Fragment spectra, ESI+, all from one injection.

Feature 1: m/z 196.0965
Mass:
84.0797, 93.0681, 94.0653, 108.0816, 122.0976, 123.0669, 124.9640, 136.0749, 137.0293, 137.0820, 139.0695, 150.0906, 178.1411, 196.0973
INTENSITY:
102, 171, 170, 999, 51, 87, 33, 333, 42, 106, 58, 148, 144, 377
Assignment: Best ion formula, uncertain: C10H14NO3+. The call may need more than this one scan.

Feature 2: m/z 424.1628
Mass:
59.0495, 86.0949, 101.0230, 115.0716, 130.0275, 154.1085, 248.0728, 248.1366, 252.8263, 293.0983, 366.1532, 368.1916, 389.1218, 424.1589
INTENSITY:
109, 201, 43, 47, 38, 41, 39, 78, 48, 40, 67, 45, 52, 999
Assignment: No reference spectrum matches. Formula: undetermined. By mass alone: 154.1085 C6H12N5+, 101.0230 C4H5O3+, 59.0495 C3H7O+.

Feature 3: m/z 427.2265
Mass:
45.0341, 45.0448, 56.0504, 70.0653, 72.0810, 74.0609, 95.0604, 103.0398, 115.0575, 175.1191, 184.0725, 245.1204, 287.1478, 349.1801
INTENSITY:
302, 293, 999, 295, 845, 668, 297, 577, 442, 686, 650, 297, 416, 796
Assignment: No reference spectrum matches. Formula: undetermined. Precursor loses C6H6 to 349.1801. By mass alone: 95.0604 C5H7N2+, 72.0810 C4H10N+, 70.0653 C4H8N+, 45.0341 C2H5O+. Commonly read as 70.0653 (proline immonium), though other structures fit.

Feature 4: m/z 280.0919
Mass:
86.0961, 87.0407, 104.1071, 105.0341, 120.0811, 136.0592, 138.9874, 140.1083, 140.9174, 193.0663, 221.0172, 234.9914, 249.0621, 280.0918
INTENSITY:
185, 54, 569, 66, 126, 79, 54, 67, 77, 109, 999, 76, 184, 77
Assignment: Likely Glycero-3-phosphocholine, C[N+](C)(C)CCOP(=O)([O-])OCC(O)CO (C8H20NO6P, [M+Na]+). Likely class: Glycerophospholipids. Another ion of the same compound would help confirm this. Confidence 0.85.
Peak formulas, by exact mass: 86.0961 C5H12N+ | 104.1071 C5H14NO+ choline | 105.0341 C7H5O+ | 120.0811 C8H10N+ | 221.0172 C5H11NaO6P+ (*CCOP(=O)([O-])OCC(O)CO) | 280.0918 C8H20NNaO6P+ (precursor)

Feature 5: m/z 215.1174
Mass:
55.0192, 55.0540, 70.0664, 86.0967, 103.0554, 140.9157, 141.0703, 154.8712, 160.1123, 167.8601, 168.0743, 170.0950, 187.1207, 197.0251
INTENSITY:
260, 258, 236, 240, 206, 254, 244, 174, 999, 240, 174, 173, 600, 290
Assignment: C13H15N2O+; most likely C13H14N2O as [M+H]+. No structure assigned.

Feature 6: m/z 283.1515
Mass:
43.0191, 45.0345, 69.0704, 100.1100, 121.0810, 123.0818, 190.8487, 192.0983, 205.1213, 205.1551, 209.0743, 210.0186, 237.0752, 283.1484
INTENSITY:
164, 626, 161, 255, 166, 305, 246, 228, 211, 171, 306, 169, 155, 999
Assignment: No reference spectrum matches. Formula: undetermined.

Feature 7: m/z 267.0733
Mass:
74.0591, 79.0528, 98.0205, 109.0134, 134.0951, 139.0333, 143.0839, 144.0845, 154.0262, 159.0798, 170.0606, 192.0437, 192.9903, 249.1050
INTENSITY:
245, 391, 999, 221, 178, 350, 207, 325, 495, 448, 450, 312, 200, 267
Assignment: Best ion formula, uncertain: C13H12N2NaO3+. Confidence 0.80.
Ranked candidates for C13H12N2O3 [M+Na]+: 0.14 Indolyl-3-acryloylglycine, O=C(O)CNC(=O)C=Cc1c[nH]c2ccccc12 | 0.03 [1-(1H-indol-3-yl)-3-oxoprop-1-enyl] 2-aminoacetate, NCC(=O)OC(=CC=O)c1c[nH]c2ccccc12 | 0.83 none of these
Peak formulas, by exact mass: 74.0591 C3H8NO+ | 98.0205 C2H5NNaO2+ | 154.0262 C8H5NNaO+ | 159.0798 C11H11O+ | 170.0606 C11H8NO+ (loss of C2H4NNaO2)

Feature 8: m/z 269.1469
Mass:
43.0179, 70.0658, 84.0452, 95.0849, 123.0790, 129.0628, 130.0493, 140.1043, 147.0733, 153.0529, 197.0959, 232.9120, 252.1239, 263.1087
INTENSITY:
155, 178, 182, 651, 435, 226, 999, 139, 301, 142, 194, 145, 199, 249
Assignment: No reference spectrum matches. Formula: undetermined. Precursor loses C5H7NO3 to 140.1043. By mass alone: 130.0493 C5H8NO3+, 95.0849 C7H11+, 43.0179 C2H3O+.

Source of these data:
Organism: Homo sapiens
Instrument: 6545 Q-TOF LC/MS
Data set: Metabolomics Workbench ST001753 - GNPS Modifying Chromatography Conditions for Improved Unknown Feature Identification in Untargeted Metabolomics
Tags: GNPS
